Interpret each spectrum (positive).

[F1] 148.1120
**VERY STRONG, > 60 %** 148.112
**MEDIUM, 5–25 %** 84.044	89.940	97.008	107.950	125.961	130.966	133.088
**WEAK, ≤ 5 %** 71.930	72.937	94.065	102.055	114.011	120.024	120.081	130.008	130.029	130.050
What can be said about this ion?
Ion formula probably C10H14N+. This ion alone may not settle the call. It comes off at 0.7 min.

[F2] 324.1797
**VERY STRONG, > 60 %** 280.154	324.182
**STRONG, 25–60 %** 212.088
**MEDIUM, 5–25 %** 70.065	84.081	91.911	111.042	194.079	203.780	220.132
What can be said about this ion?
Small ions: 84.081 C5H10N+, 70.065 C4H8N+. Often a marker: 84.081 (lysine or pipecolate immonium); isomers are possible. It comes off at 0.5 min.

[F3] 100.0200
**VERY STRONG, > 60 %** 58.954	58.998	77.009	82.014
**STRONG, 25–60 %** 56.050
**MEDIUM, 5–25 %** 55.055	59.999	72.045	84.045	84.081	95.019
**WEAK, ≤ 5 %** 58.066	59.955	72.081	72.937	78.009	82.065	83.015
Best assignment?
Unassigned. It comes off at 0.2 min.

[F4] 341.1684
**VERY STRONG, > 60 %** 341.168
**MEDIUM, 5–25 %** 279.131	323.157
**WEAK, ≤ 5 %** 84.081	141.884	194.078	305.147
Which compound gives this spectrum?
Neutral losses: H2O to 323.157, 2 H2O to 305.147. Small ions: 84.081 C5H10N+. Often a marker: 84.081 (lysine or pipecolate immonium); isomers are possible. Formula candidates: C14H26N2NaO6+ (76% of fragment height). It comes off at 0.6 min.

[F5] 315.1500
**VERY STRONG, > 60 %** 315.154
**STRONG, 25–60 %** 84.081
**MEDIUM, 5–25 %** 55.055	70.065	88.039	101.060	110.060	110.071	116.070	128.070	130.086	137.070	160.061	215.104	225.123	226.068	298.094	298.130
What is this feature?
Small ions: 130.086 C6H12NO2+, 128.070 C6H10NO2+, 116.070 C5H10NO2+, 110.071 C5H8N3+, 110.060 C6H8NO+, 101.060 C5H9O2+, 88.039 C3H6NO2+, 84.081 C5H10N+, 70.065 C4H8N+, 55.055 C4H7+. Often a marker: 84.081 (lysine or pipecolate immonium), 70.065 (proline immonium); isomers are possible. It comes off at 0.3 min.

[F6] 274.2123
**VERY STRONG, > 60 %** 116.107 [C6H14NO+]	159.028
**STRONG, 25–60 %** 114.091 [C6H12NO+]	133.134 [C6H17N2O+]	274.212 [C13H28N3O3+ (precursor)]
**MEDIUM, 5–25 %** 72.081 [C4H10N+]	98.096 [C6H12N+]	130.086 [C6H12NO2+]	142.086 [C7H12NO2+]
**WEAK, ≤ 5 %** 70.065 [C4H8N+]	84.081 [C5H10N+]	112.076	113.000	116.071	128.070	146.092	163.038	256.202
Best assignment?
Ion formula probably C13H28N3O3+. Confidence 0.59. It comes off at 0.4 min.

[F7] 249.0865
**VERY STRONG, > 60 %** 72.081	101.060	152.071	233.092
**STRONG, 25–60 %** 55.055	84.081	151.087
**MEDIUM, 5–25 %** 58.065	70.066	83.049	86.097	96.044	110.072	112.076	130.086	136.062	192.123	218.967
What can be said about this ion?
Formula candidates: C12H13N2O4+ (82% of fragment height). Top candidate: [M+H]+ of C12H12N2O4. Assuming C12H13N2O4+: main product ions: 152.071 C8H10NO2+, 151.087 C8H11N2O+, 112.076 C6H10NO+, 101.060 C5H9O2+, 96.044 C5H6NO+, 83.049 C5H7O+, 70.066 C4H8N+, 58.065 C3H8N+, 55.055 C4H7+. It comes off at 0.4 min.

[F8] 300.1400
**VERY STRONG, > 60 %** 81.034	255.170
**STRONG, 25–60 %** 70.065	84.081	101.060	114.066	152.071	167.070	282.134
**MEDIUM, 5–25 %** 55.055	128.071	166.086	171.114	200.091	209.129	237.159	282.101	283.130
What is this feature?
Small ions: 84.081 C5H10N+, 81.034 C5H5O+, 70.065 C4H8N+, 55.055 C4H7+. Often a marker: 84.081 (lysine or pipecolate immonium), 70.065 (proline immonium); isomers are possible. It comes off at 0.4 min.

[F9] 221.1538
**VERY STRONG, > 60 %** 161.132 [C12H17+]
**STRONG, 25–60 %** 119.085 [C9H11+]	221.154 [C14H21O2+ (precursor)]
**MEDIUM, 5–25 %** 93.070 [C7H9+]	105.070 [C8H9+]	107.086 [C8H11+]	121.101 [C9H13+]	133.101 [C10H13+]	147.118 [C11H15+]	159.118 [C12H15+]	175.149 [C13H19+]	185.133 [C14H17+]	203.144 [C14H19O+]
**WEAK, ≤ 5 %** 81.070 [C6H9+]	95.076	95.086 [C7H11+]	155.915	157.101
Annotation?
Likely formula C14H20O2 ([M+H]+, ion C14H21O2+). Confidence 0.84. It comes off at 3.0 min.

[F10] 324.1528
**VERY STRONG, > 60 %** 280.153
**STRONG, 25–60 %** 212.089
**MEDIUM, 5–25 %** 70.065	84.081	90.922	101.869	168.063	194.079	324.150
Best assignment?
The ion is C13H23N3NaO5+. This ion alone may not settle the call. It comes off at 0.5 min.

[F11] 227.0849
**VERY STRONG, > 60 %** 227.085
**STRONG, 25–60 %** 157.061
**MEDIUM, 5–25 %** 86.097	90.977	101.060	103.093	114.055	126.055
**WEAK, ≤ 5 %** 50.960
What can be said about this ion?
Ion formula probably C10H15N2O2S+. This spectrum alone may not be enough to confirm it. It comes off at 2.4 min.

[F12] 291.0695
**VERY STRONG, > 60 %** 159.028 [C5H4N4NaO+]
**MEDIUM, 5–25 %** 84.081 [C5H10N+]	174.040 [C6H8NO5+]	175.003	291.069 [C10H12N4NaO5+ (precursor)]
**WEAK, ≤ 5 %** 99.851	159.859	214.871
Annotation?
[M+Na]+ of C10H12N4O5, probably Inosine, O=c1nc[nH]c2c1ncn2C1OC(CO)C(O)C1O. Confidence 0.81. It comes off at 0.5 min.
Candidates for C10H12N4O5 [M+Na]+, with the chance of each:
Inosine, O=c1nc[nH]c2c1ncn2C1OC(CO)C(O)C1O (81%)
other (19%)

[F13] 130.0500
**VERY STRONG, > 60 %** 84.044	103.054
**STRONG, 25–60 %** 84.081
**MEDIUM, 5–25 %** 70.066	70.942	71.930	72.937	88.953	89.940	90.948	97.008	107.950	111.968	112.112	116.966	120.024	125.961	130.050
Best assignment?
Tentatively Pyroglutamic acid, O=C1CCC(C(=O)O)N1 (C5H7NO3, [M+H]+). Some main peaks are unassigned, so the spectrum may be mixed. It comes off at 0.5 min.

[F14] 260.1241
**VERY STRONG, > 60 %** 260.123 [C10H18N3O5+ (precursor)]
**STRONG, 25–60 %** 84.081 [C5H10N+]	146.092 [C5H12N3O2+]	214.144
**MEDIUM, 5–25 %** 81.034 [C5H5O+]	86.060 [C4H8NO+]	86.096 [C5H12N+]	129.102 [C6H13N2O+]	130.086 [C6H12NO2+]	145.073	160.087 [C9H10N3+]	200.103 [C8H14N3O3+]	242.112
**WEAK, ≤ 5 %** 87.044 [C4H7O2+]	114.055 [C5H8NO2+]	114.066 [C4H8N3O+]	147.076 [C5H11N2O3+]	147.112 [C6H15N2O2+]
What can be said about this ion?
Ion formula probably C10H18N3O5+. Confidence 0.70. It comes off at 0.4 min.

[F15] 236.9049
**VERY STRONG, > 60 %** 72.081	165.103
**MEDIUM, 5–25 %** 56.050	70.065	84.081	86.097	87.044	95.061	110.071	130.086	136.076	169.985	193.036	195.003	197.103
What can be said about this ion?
Unknown. It comes off at 0.3 min.

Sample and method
Organism or sample type: Rattus norvegicus
MS platform: Q Exactive
Setting: site MI
Method: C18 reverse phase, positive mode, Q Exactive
Material: cecum
Extract: 50% MeOH
Dataset: CMI - SEED - Cecum Metabolomics
